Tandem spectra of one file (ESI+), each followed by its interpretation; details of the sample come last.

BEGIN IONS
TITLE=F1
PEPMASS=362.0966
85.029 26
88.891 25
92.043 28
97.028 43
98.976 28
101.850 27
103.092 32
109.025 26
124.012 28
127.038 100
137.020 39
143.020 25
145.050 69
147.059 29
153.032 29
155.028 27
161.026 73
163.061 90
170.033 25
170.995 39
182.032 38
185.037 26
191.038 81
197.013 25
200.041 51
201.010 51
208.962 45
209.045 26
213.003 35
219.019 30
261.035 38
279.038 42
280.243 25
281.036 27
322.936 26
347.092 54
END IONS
Neutral losses: C6H10O5 to 200.041, C6H12O6 to 182.032. By mass alone: 85.029 C4H5O2+. It comes off at 70 s.

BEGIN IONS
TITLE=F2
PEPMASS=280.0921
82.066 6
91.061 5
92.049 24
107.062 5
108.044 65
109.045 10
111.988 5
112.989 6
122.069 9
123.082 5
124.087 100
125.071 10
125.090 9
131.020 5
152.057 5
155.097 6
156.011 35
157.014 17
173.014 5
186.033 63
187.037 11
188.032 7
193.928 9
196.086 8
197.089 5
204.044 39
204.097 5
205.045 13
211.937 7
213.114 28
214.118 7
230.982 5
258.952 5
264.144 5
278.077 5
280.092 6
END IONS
Tentative formulas, best first: C8H20NNaO6P+ 0.15. By mass alone: 123.082 C8H11O+, 82.066 C5H8N+. It comes off at 154 s.

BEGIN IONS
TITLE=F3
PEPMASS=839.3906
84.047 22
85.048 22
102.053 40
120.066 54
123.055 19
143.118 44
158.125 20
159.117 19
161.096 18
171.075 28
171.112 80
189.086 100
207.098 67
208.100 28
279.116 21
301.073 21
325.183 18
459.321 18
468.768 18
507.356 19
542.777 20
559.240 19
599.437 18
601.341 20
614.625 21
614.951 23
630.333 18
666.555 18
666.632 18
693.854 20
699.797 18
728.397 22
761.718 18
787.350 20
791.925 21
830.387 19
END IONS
By mass alone: 159.117 C12H15+, 102.053 C4H8NO2+. It comes off at 164 s.

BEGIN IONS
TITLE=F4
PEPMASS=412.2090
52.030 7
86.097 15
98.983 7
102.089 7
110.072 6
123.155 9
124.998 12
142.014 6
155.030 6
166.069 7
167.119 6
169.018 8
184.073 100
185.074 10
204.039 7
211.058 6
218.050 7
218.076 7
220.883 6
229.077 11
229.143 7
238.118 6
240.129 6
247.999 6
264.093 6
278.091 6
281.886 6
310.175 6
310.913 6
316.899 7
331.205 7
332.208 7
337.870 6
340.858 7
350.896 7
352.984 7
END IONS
Tentative composition C17H35NO8P+. Confidence 0.56. It comes off at 175 s.
Annotated peaks: 310.175 C13H29NO5P+ | 238.118 C9H21NO4P+ | 229.143 C12H21O4+ | 218.076 C5H17NO6P+ | 211.058 C10H11O5+ | 184.073 C5H15NO4P+ | 166.069 C5H12NO5+ | 142.014 C5H4NO4+ | 124.998 C2H6O4P+ | 98.983 H4O4P+ | 86.097 C5H12N+
Candidates for C17H34NO8P [M+H]+, with the chance of each: CCCCCC(=O)OC(COC(=O)CC)COP(=O)([O-])OCC[N+](C)(C)C (0.11) | CCCCC(=O)OC(COC(=O)CCC)COP(=O)([O-])OCC[N+](C)(C)C (in silico) (0.06) | CCCCCC(=O)OCC(COP(=O)([O-])OCC[N+](C)(C)C)OC(=O)CC (0.03) | something else (0.80)

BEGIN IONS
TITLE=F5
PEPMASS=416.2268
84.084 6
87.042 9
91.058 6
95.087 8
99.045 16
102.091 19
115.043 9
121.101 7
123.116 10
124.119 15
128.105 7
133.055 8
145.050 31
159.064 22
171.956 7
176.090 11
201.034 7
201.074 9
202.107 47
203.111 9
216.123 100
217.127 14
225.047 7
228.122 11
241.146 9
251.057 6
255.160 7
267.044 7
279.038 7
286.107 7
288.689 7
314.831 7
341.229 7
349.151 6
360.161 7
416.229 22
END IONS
Ion C20H34NO8+, likely [M+H]+ of C20H33NO8; structure open. A better scan would help confirm this. Confidence 0.90. It comes off at 177 s.
Annotated peaks: 416.229 C20H34NO8+ precursor | 360.161 C16H26NO8+ | 341.229 C19H33O5+ | 255.160 C14H23O4+ | 228.122 C11H18NO4+ | 216.123 C10H18NO4+ | 202.107 C9H16NO4+ | 201.074 C9H13O5+ | 176.090 C7H14NO4+ | 159.064 C7H11O4+ | 145.050 C6H9O4+ | 128.105 C7H14NO+ | 123.116 C9H15+ | 121.101 C9H13+ | 102.091 C5H12NO+ | 99.045 C5H7O2+ | 95.087 C7H11+ | 87.042 C4H7O2+
Candidates for C20H33NO8 [M+H]+, with the chance of each: COC(=O)CCC(=O)OCCN1C(C)(C)CC(OC(=O)CCC(=O)O)CC1(C)C (in silico) (0.16) | something else (0.84)

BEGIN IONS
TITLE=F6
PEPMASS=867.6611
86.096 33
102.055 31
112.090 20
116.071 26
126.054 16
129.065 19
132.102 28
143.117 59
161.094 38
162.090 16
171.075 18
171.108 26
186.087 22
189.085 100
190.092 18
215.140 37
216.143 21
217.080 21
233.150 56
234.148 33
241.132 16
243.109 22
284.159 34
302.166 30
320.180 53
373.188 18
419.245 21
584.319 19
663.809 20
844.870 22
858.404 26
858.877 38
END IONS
By mass alone: 116.071 C5H10NO2+, 102.055 C4H8NO2+, 86.096 C5H12N+. Commonly read as 86.096 (leucine or isoleucine immonium), though other structures fit. It comes off at 188 s.

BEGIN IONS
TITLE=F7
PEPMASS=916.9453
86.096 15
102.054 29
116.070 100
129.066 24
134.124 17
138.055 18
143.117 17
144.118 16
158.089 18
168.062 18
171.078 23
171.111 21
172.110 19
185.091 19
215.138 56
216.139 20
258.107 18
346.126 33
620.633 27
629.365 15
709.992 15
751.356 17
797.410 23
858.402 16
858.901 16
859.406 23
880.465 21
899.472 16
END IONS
By mass alone: 116.070 C5H10NO2+, 102.054 C4H8NO2+, 86.096 C5H12N+. Commonly read as 86.096 (leucine or isoleucine immonium), though other structures fit. It comes off at 206 s.

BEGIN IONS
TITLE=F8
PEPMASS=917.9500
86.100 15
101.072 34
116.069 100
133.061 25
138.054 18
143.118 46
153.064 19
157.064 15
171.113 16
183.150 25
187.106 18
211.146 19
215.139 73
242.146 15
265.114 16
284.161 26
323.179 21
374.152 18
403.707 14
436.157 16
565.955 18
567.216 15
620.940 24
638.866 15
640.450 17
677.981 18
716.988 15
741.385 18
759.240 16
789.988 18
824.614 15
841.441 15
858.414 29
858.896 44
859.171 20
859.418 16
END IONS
By mass alone: 116.069 C5H10NO2+, 101.072 C4H9N2O+. It comes off at 208 s.

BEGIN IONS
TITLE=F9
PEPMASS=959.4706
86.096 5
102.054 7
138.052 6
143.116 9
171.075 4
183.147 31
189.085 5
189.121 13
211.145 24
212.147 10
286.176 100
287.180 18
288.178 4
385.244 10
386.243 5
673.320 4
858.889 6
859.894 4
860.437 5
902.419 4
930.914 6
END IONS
By mass alone: 102.054 C4H8NO2+, 86.096 C5H12N+. It comes off at 220 s.

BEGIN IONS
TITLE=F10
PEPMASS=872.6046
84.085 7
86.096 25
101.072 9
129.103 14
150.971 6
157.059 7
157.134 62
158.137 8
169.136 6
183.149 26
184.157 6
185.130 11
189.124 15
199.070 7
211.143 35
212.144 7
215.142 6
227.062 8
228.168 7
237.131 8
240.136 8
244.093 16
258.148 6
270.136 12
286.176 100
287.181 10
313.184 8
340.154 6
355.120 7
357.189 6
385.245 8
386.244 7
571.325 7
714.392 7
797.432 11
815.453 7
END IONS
By mass alone: 101.072 C4H9N2O+, 86.096 C5H12N+. Commonly read as 86.096 (leucine or isoleucine immonium), though other structures fit. It comes off at 228 s.

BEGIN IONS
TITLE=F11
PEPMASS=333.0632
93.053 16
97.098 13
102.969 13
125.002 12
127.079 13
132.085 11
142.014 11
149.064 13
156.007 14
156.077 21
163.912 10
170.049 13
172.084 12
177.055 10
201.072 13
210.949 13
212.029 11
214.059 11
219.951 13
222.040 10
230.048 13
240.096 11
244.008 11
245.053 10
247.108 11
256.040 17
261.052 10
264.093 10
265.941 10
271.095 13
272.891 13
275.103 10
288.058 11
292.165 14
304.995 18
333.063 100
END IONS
[M+Na]+ of C12H14N4O4S; best candidate, uncertain: Sulfadimethoxine, COc1cc(NS(=O)(=O)c2ccc(N)cc2)nc(OC)n1. This ion alone may not settle the call. Confidence 0.68. It comes off at 233 s.
Annotated peaks: 333.063 C12H14N4NaO4S+ precursor | 245.053 C10H10N2NaO4+ | 240.096 C10H14N3O4+ | 212.029 C11H6N3S+ | 177.055 C10H9O3+ | 172.084 C8H11N3Na+ | 142.014 C5H4NO4+ | 93.053 C3H9O3+

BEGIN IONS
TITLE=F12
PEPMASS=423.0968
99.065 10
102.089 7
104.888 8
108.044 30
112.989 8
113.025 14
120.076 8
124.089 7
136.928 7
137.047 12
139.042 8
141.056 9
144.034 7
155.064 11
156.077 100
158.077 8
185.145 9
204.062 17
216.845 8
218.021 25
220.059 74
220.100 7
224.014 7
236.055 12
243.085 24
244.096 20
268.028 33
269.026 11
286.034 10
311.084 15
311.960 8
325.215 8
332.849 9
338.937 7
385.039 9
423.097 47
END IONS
Tentative formulas, best first: C17H19N4O7S+ 0.13. By mass alone: 99.065 C3H7N4+. It comes off at 240 s.

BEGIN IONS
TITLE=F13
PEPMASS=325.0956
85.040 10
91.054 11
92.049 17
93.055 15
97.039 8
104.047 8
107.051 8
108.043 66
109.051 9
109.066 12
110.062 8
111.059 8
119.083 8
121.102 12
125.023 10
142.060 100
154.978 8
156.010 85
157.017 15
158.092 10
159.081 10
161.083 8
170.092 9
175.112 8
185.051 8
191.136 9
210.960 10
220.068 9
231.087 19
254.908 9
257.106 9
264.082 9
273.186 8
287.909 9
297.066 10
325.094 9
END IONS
Ion C13H17N4O4S+, likely [M+H]+ of C13H16N4O4S; structure open. Class: Benzene and substituted derivatives. Confidence 0.80. It comes off at 262 s.
Annotated peaks: 325.094 C13H17N4O4S+ precursor | 297.066 C11H13N4O4S+ | 264.082 C12H14N3O2S+ | 231.087 C11H11N4O2+ | 170.092 C7H12N3O2+ | 161.083 C8H9N4+ | 159.081 C11H11O+ | 158.092 C6H12N3O2+ | 157.017 C4H5N4OS+ | 142.060 C5H8N3O2+ | 125.023 C6H5O3+ | 121.102 C9H13+ | 119.083 C4H11N2O2+ | 109.066 C7H9O+ | 108.043 C6H6NO+ | 107.051 C4H11OS+ | 97.039 C4H5N2O+ | 93.055 C3H9O3+ | 92.049 C6H6N+ | 91.054 C7H7+ | 85.040 C3H5N2O+

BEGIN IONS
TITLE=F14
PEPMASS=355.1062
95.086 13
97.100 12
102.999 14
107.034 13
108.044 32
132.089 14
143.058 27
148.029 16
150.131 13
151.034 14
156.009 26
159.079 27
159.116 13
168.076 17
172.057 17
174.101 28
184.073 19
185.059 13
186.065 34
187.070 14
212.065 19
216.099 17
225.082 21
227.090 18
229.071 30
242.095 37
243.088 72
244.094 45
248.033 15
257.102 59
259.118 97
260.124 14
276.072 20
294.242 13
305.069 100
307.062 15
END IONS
Tentative formulas, best first: C14H19N4O5S+ 0.13. By mass alone: 97.100 C7H13+. It comes off at 263 s.

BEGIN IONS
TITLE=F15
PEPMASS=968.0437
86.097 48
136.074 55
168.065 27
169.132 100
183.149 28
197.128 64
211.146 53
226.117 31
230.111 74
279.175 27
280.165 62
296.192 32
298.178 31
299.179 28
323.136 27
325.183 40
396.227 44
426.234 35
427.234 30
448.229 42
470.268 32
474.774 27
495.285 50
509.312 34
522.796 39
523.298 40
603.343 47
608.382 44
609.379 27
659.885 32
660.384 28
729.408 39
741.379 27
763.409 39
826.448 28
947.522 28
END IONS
By mass alone: 86.097 C5H12N+. Commonly read as 86.097 (leucine or isoleucine immonium), though other structures fit. It comes off at 267 s.

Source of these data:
Organism or sample type: Homo sapiens
MS platform: maXis
Extract: 50% ethanol
Material: breast milk
Method: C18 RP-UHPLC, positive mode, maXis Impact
Study: Breast Milk metabolomics - Solvent Screen - take 2
MassIVE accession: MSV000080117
